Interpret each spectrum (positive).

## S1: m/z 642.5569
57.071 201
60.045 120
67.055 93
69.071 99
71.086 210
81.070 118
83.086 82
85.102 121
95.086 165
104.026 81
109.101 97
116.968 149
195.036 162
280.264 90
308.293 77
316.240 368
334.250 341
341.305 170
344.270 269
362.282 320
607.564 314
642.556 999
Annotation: Tentative formulas, best first: C40H72N3O3+ (score 0.20, explains 57%). Low-mass fragments fit 109.101 C8H13+, 95.086 C7H11+, 85.102 C6H13+, 81.070 C6H9+. RT 1014 s.

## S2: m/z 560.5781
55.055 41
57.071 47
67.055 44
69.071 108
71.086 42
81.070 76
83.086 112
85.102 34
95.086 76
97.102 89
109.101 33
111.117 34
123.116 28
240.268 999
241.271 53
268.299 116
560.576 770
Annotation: Low-mass fragments fit 97.102 C7H13+, 95.086 C7H11+, 83.086 C6H11+, 81.070 C6H9+, 69.071 C5H9+. RT 1014 s.

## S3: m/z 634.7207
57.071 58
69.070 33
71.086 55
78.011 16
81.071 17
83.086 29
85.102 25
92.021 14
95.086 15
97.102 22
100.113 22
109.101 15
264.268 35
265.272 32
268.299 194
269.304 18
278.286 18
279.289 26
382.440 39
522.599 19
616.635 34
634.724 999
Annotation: Low-mass fragments fit 109.101 C8H13+, 100.113 C6H14N+, 97.102 C7H13+, 95.086 C7H11+, 85.102 C6H13+, 83.086 C6H11+, 71.086 C5H11+, 69.070 C5H9+. RT 1020 s.

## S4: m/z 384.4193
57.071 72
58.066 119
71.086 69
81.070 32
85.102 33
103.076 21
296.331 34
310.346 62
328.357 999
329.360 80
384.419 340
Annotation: The ion is C25H54NO+. RT 1020 s.

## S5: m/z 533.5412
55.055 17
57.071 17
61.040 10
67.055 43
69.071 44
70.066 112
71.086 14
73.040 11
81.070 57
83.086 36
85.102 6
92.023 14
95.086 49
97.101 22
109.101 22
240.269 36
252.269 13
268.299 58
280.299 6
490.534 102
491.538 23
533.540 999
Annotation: Low-mass fragments fit 109.101 C8H13+, 97.101 C7H13+, 95.086 C7H11+, 85.102 C6H13+, 83.086 C6H11+, 81.070 C6H9+, 73.040 C2H5N2O+, 71.086 C5H11+, 70.066 C4H8N+, 69.071 C5H9+, 67.055 C5H7+, 57.071 C4H9+, 55.055 C4H7+. RT 1021 s.

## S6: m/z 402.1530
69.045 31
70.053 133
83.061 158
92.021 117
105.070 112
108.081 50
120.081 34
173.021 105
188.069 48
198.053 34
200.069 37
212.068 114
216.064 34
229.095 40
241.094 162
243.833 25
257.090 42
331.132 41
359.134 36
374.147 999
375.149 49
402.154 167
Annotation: Tentative formulas, best first: C15H22ClN9NaO+ (score 0.35, explains 87%). Low-mass fragments fit 108.081 C7H10N+, 105.070 C8H9+, 83.061 C4H7N2+. RT 1021 s.

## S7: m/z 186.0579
84.960 17
88.022 12 C3H6NS+ loss of C5H6O2
93.058 36 C6H7N+•
106.065 151 C7H8N+ loss of CH4O2S
126.091 9 C7H12NO+ loss of COS
126.128 5
130.159 15
168.047 45 C8H10NOS+ loss of H2O
186.058 999 precursor
Annotation: Best ion formula, uncertain: C8H12NO2S+. RT 1022 s.

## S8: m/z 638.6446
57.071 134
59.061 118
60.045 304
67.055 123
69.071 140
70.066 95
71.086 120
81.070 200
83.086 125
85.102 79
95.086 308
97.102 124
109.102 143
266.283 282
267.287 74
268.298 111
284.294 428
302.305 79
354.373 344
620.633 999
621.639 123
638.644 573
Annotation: The ion is C41H84NO3+. RT 1024 s.

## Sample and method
Organism or sample type: Homo sapiens
MS platform: Q-Exactive MS
Study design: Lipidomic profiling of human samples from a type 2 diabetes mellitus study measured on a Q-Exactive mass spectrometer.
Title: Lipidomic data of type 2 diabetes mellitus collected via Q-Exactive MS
